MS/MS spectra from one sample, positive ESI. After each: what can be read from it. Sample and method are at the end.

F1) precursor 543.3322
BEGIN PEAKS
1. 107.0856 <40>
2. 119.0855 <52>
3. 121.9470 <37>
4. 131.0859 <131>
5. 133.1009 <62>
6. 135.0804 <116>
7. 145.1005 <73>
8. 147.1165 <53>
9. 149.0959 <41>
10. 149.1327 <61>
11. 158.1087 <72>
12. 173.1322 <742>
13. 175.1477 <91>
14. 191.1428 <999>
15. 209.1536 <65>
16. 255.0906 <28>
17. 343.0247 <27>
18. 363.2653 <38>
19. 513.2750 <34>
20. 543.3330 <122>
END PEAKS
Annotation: Ranked ion formulas (unconfirmed): C32H47O7+ (score 0.86, explains 85%). The first would be C32H46O7 as [M+H]+. Under C32H47O7+: main product ions: 209.1536 C13H21O2+, 191.1428 C13H19O+, 175.1477 C13H19+, 173.1322 C13H17+, 149.1327 C11H17+, 149.0959 C10H13O+, 147.1165 C11H15+, 145.1005 C11H13+, 135.0804 C9H11O+, 133.1009 C10H13+, 131.0859 C10H11+, 119.0855 C9H11+, 107.0856 C8H11+. Observed at 3.8 min.

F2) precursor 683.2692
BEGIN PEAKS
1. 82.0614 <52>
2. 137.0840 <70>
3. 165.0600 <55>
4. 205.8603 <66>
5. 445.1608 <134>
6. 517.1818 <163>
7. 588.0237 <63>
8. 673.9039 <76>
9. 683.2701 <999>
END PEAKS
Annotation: Tentative composition C36H43O13+. Another ion of the same compound would help confirm this. Observed at 4.9 min.

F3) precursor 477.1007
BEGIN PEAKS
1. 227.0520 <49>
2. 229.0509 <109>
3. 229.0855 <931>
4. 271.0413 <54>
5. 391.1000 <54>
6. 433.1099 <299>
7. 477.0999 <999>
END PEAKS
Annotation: Mass differences fit CO2 to 433.1099. Ranked ion formulas (unconfirmed): C26H21O7S+ (score 0.53, explains 97%); C17H21N2O14+ (score 0.12, explains 97%). The first would be C26H20O7S as [M+H]+. Under C26H21O7S+: main product ions: 433.1099 C25H21O5S+, 391.1000 C23H19O4S+, 271.0413 C15H11O3S+, 229.0855 C14H13O3+, 229.0509 C13H9O4+, 227.0520 C14H11OS+. Observed at 4.9 min.

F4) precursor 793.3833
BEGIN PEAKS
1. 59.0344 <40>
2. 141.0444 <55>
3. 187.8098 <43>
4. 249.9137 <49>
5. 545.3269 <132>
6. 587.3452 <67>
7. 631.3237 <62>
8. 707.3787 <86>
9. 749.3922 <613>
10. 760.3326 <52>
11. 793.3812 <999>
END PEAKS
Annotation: Mass differences fit CO2 to 749.3922. Low-mass fragments fit 141.0444 C9H5N2+. Observed at 5.1 min.

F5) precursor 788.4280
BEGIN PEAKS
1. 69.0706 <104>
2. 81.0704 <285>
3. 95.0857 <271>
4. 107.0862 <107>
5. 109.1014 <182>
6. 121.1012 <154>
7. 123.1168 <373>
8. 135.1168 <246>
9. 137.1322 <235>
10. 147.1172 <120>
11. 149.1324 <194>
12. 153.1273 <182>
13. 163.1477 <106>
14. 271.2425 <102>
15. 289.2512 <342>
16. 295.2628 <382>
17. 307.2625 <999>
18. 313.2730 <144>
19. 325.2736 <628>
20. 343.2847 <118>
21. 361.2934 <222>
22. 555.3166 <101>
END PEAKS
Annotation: Low-mass fragments fit 163.1477 C12H19+, 149.1324 C11H17+, 147.1172 C11H15+, 137.1322 C10H17+, 135.1168 C10H15+, 123.1168 C9H15+, 121.1012 C9H13+, 109.1014 C8H13+, 107.0862 C8H11+, 95.0857 C7H11+, 81.0704 C6H9+, 69.0706 C5H9+. Observed at 5.1 min.

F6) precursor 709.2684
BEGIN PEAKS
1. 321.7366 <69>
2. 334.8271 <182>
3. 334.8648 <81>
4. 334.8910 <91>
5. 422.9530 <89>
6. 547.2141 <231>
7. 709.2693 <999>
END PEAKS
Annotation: Likely Secoisolariciresinol diglucoside, COc1cc(CC(COC2OC(CO)C(O)C(O)C2O)C(COC2OC(CO)C(O)C(O)C2O)Cc2ccc(O)c(OC)c2)ccc1O or a close isomer (C32H46O16, [M+Na]+). Observed at 2.0 min.

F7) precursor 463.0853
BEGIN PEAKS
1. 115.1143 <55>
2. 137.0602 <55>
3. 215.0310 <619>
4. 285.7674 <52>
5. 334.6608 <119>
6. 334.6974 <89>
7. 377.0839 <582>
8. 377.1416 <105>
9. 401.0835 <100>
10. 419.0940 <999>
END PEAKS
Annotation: Mass differences fit C3H2O3 to 377.0839. Ranked ion formulas (unconfirmed): C19H20NaO12+ (score 0.54, explains 68%); C14H24O15P+ (score 0.41, explains 68%). The first would be C19H20O12 as [M+Na]+. Under C19H20NaO12+: peaks explained: 419.0940 C18H20NaO10+, 401.0835 C18H18NaO9+, 377.0839 C16H18NaO9+, 215.0310 C10H8NaO4+, 137.0602 C8H9O2+. Observed at 4.2 min.

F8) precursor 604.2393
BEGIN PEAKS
1. 59.0228 <21>
2. 60.9215 <29>
3. 82.9049 <39>
4. 186.9289 <26>
5. 321.1133 <45> C20H17O4+
6. 334.7320 <106>
7. 412.1744 <204> C23H26NO6+ (C7H12O6 lost)
8. 417.8098 <33>
9. 422.8098 <48>
10. 424.1747 <894> C24H26NO6+ (C6H12O6 lost)
11. 442.1845 <224>
12. 464.7786 <33>
13. 574.2263 <58> C29H36NO11+ (CH2O lost)
14. 586.2236 <89>
15. 604.2380 <999> precursor
END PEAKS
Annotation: Tentative composition C30H38NO12+. Observed at 3.7 min.

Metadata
Organism or sample type: Anethum foeniculum
MS platform: Orbitrap Fusion
This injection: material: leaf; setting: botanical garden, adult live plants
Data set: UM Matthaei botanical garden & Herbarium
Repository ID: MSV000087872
